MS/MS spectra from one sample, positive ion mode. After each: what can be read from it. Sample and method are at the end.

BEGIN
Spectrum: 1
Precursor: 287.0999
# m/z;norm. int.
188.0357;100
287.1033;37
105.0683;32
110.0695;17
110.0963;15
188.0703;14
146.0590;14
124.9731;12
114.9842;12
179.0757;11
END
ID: Low-mass fragments fit 110.0963 C7H12N+. No formula scored well. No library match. Eluted at 1.6 min.

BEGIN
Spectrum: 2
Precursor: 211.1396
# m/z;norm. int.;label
151.1226;100;C9H15N2+
136.0990;41;
121.0751;11;C7H9N2+
135.0917;10;C8H11N2+
152.1255;10;
193.1337;8;C11H17N2O+
123.0908;8;C7H11N2+
137.1044;5;
165.1404;4;
122.0831;4;
END
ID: C11H19N2O2+; most likely C11H18N2O2 as [M+H]+. No structure assigned. Eluted at 1.7 min.

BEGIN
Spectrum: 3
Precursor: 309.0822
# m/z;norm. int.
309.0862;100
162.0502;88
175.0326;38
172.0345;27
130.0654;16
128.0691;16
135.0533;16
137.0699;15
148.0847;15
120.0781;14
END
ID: No formula scored well. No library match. Eluted at 1.7 min.

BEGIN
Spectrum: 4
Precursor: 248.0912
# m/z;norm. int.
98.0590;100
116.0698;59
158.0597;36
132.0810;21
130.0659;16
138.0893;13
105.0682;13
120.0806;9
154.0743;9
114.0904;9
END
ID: Formula candidates: C13H14NO4+, score 0.87; C10H18NO4S+, score 0.13. If right, neutral C13H13NO4, [M+H]+. Assuming C13H14NO4+: main product ions: 158.0597 C10H8NO+, 132.0810 C9H10N+, 130.0659 C9H8N+, 120.0806 C8H10N+, 116.0698 C5H10NO2+, 105.0682 C8H9+, 98.0590 C5H8NO+. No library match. Eluted at 1.7 min.

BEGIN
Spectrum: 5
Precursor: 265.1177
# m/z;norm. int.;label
103.0202;100;C4H7OS+
98.0589;94;C5H8NO+
116.0695;93;C5H10NO2+
130.0855;83;C6H12NO2+
202.0891;28;C9H16NO2S+
248.0947;23;C10H18NO4S+
118.0853;18;C5H12NO2+
132.0833;17;C6H14NS+
154.0859;13;C8H12NO2+
158.0814;9;C7H12NO3+
END
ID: Tentative composition C10H21N2O4S+. This scan alone may not settle the call. Eluted at 1.8 min.

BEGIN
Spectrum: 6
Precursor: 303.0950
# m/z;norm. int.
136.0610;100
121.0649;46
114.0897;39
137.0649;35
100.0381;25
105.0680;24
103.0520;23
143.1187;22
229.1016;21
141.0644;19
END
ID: Formula candidates: C15H15N2O5+, score 0.62. If right, neutral C15H14N2O5, [M+H]+. Assuming C15H15N2O5+: peaks explained: 141.0644 C6H9N2O2+, 121.0649 C8H9O+, 105.0680 C8H9+, 103.0520 C8H7+, 100.0381 C4H6NO2+. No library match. Eluted at 1.8 min.

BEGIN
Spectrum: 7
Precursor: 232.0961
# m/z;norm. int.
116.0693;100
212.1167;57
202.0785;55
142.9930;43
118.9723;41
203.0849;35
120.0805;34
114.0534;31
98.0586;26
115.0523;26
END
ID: No formula scored well. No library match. Eluted at 1.8 min.

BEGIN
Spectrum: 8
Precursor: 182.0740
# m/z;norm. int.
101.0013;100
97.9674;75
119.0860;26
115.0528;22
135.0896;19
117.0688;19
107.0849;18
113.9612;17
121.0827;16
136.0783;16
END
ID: No formula scored well. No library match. Eluted at 1.9 min.

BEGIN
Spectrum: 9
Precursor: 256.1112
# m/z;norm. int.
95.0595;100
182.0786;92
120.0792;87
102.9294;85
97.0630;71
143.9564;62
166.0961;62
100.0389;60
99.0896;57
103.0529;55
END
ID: Low-mass fragments fit 99.0896 C5H11N2+. No formula scored well. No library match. Eluted at 2.0 min.

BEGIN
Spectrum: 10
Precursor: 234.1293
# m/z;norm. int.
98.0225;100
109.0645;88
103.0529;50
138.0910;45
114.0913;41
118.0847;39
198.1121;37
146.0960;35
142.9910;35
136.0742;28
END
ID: Low-mass fragments fit 118.0847 C5H12NO2+. Formula candidates: C10H20NO5+, score 0.26. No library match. Eluted at 2.0 min.

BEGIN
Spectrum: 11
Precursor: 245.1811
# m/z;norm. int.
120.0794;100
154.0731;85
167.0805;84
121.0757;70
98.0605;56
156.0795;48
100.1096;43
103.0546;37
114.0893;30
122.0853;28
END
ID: Low-mass fragments fit 100.1096 C6H14N+. No formula scored well. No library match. Eluted at 2.3 min.

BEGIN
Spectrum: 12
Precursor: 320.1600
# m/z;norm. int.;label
128.1061;100;C7H14NO+
141.1014;51;C7H13N2O+
115.0200;42;C5H7OS+
132.0464;24;C5H10NOS+
169.0970;22;C8H13N2O2+
200.1100;20;C10H18NOS+
303.1387;16;C13H23N2O4S+
156.1001;14;C8H14NO2+
203.1139;12;
215.1001;12;C9H15N2O4+
END
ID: Tentative composition C13H26N3O4S+. Eluted at 2.3 min.

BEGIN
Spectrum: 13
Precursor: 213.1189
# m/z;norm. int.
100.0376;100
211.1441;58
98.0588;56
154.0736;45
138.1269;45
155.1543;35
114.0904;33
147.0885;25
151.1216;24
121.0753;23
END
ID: No formula scored well. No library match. Eluted at 2.4 min.

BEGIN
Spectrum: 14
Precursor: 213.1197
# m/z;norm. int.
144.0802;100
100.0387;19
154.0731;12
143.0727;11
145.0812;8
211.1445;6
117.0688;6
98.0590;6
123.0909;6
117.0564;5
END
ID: Formula candidates: C10H17N2O3+, score 0.08. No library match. Eluted at 2.8 min.

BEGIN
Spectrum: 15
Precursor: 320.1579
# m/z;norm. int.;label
128.1061;100;C7H14NO+
141.1016;53;C7H13N2O+
115.0203;47;C5H7OS+
200.1100;27;C10H18NOS+
169.0966;20;C8H13N2O2+
156.1015;19;C8H14NO2+
303.1384;15;C13H23N2O4S+
132.0473;14;C5H10NOS+
158.1003;9;C8H16NS+
215.1018;7;C9H15N2O4+
END
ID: Tentative composition C13H26N3O4S+. Eluted at 2.9 min.

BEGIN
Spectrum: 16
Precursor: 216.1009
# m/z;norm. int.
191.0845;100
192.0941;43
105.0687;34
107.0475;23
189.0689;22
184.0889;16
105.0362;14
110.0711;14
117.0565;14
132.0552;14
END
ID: Tentative composition C13H14NO2+. This scan alone may not settle the call. Much of the strong signal is not assigned to this ion. Eluted at 3.6 min.

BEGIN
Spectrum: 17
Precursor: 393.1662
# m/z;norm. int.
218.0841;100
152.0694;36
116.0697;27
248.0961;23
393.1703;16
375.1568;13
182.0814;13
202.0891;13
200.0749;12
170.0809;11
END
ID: Mass differences fit H2O to 375.1568. Low-mass fragments fit 116.0697 C5H10NO2+. Formula candidates: C16H29N2O7S+, score 0.16. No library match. Eluted at 3.7 min.

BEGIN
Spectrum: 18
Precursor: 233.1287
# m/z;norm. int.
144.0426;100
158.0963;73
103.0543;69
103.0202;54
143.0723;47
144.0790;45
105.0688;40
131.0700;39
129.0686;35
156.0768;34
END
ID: Mass differences fit C2H5NO2 to 158.0963. Formula candidates: C13H17N2O2+, score 0.09. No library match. Eluted at 3.7 min.

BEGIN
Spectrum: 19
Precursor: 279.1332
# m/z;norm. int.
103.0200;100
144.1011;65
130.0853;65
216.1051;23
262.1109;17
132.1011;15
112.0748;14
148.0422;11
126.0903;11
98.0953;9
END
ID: Low-mass fragments fit 98.0953 C6H12N+. Formula candidates: C11H23N2O4S+, score 0.25. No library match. Eluted at 3.7 min.

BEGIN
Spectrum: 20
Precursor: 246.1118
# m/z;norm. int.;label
102.0537;100;C4H8NO2+
130.0849;31;C6H12NO2+
227.0855;19;
120.0797;16;C8H10N+
105.0675;16;C8H9+
112.0745;16;C6H10NO+
115.0214;16;
185.1075;12;
154.0733;12;
96.0793;11;C6H10N+
END
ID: Tentative composition C14H16NO3+. This scan alone may not settle the call. Eluted at 3.8 min.

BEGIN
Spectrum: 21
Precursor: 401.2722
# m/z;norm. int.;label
147.1123;100;C6H15N2O2+
128.1065;91;C7H14NO+
130.0853;49;C6H12NO2+
401.2762;45;C19H37N4O5+ precursor
246.1819;45;
129.1025;29;C6H13N2O+
197.0926;26;
158.0976;25;
256.1288;21;C11H18N3O4+
116.0702;18;C5H10NO2+
END
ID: C19H37N4O5+; most likely C19H36N4O5 as [M+H]+. No structure assigned. Class: Polypeptides. This scan alone may not settle the call. Eluted at 3.8 min.

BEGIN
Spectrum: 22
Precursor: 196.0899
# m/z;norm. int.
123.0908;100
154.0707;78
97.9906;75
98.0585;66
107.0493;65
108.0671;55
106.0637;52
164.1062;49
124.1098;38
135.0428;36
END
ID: No formula scored well. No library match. Eluted at 3.9 min.

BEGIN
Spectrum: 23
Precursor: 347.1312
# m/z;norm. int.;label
128.1061;100;C7H14NO+
132.1011;39;C6H14NO2+
174.1126;19;
156.1014;11;C8H14NO2+
129.1094;7;
133.1042;2;
175.1158;2;
END
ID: Tentative composition C16H19N4O5+. This scan alone may not settle the call. Eluted at 3.9 min.
Chance of each structure for C16H18N4O5 [M+H]+: 19% CC1OC(c2cccc(O)c2O)=NC1C(=O)N(O)CCc1c[nH]cn1 | 14% OPV, CC1ON(CCc2cnc[nH]2)C(=O)C1NC(=O)c1cccc(O)c1O | 67% not listed

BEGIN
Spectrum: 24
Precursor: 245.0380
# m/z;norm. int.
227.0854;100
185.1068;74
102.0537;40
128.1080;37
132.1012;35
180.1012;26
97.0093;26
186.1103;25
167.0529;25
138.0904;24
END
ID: Low-mass fragments fit 102.0537 C4H8NO2+. No formula scored well. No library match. Eluted at 3.9 min.

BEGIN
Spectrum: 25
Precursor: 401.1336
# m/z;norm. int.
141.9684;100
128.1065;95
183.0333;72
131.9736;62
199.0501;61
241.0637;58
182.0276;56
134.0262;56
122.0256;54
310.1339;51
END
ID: No formula scored well. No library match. Eluted at 4.0 min.

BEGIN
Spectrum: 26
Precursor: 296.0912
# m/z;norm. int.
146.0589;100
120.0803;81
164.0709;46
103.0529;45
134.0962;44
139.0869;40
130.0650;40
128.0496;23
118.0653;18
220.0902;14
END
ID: Formula candidates: C14H18NO4S+, score 0.31. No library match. Eluted at 4.2 min.

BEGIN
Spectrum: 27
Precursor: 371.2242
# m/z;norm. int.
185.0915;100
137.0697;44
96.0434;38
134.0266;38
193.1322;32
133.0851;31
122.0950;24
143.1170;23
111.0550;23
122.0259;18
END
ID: No formula scored well. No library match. Eluted at 4.2 min.

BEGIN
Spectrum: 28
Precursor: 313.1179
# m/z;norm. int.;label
120.0799;100;C8H10N+
146.0594;59;C9H8NO+
103.0199;22;C4H7OS+
103.0531;20;C8H7+
128.0487;16;C9H6N+
107.0482;15;C7H7O+
132.0799;14;C9H10N+
130.0641;14;C9H8N+
119.0712;12;C5H11O3+
114.0907;11;C6H12NO+
END
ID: C14H21N2O4S+; most likely C14H20N2O4S as [M+H]+. No structure assigned. Eluted at 4.3 min.
Chance of each structure for C14H20N2O4S [M+H]+: 10% CSCC(N)C(O)C(=O)NC(Cc1ccccc1)C(=O)O (in silico) | 90% not listed

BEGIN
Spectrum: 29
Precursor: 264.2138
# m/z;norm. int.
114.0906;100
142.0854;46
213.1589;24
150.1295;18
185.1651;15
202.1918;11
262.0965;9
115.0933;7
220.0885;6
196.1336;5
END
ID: Formula candidates: C13H30NO4+, score 0.08. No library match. Eluted at 4.3 min.

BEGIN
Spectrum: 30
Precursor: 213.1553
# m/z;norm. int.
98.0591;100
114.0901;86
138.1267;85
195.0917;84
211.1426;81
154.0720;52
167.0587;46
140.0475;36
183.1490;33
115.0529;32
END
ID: No formula scored well. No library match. Eluted at 4.4 min.

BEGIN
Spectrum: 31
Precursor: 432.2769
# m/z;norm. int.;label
133.0854;100;C6H13O3+
185.0922;94;
236.1031;67;
177.1120;44;C8H17O4+
137.0708;44;
194.0934;41;C14H12N+
147.0547;28;
96.0432;28;
125.0703;20;
167.0806;20;
END
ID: Tentative composition C18H42NO10+. This scan alone may not settle the call. Eluted at 4.4 min.

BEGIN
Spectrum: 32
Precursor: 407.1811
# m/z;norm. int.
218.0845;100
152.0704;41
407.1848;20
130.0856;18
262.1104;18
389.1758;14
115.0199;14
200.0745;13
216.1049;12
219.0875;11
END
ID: Formula candidates: C17H31N2O7S+, score 0.09. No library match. Eluted at 4.5 min.

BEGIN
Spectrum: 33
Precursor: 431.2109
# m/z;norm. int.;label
120.0797;100;C8H10N+
185.0916;66;C8H13N2O3+
166.0867;44;C9H12NO2+
236.1033;40;
162.0913;34;C10H12NO+
194.0915;26;C9H12N3O2+
137.0696;26;C7H9N2O+
208.0970;21;C11H14NO3+
133.0847;18;C6H13O3+
218.1178;17;C13H16NO2+
END
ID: Tentative composition C18H31N4O8+. This spectrum alone may not be enough to confirm it. Eluted at 4.5 min.

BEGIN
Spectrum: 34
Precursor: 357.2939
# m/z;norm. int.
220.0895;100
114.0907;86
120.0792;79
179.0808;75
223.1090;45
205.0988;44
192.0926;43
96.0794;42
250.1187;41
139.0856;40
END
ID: No formula scored well. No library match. Eluted at 4.7 min.

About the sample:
Source: Photorhabdus or Xenorhabdus
Mass spectrometer: impact
Preparation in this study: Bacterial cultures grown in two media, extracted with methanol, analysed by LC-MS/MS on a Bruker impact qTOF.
Extract: methanol
Material: bacterial culture extract
Method: Bruker impact qTOF LC-MS/MS
Dataset: PhotoXeno Thai screen
